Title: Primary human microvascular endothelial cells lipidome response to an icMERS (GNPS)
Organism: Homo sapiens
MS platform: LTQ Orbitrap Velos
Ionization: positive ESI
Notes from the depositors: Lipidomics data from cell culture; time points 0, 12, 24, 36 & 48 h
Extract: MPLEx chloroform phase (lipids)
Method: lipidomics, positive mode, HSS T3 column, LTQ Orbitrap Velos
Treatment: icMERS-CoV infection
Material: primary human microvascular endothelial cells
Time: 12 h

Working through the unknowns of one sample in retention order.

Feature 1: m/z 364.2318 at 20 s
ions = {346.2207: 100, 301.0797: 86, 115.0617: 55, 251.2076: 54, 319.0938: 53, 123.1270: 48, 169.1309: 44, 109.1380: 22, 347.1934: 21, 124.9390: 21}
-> Neutral losses: H2O to 346.2207.

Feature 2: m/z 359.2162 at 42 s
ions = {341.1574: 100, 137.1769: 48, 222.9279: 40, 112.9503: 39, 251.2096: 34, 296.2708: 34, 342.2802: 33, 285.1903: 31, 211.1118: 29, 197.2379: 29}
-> Ion formula probably C20H32NaO4+. This scan alone may not settle the call. Much of the strong signal is not assigned to this ion.

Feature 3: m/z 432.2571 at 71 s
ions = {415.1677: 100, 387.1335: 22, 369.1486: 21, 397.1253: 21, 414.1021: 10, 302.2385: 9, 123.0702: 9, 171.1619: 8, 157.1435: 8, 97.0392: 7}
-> Fragments with one fitting formula: 157.1435 C7H17N4+, 97.0392 C4H5N2O+.
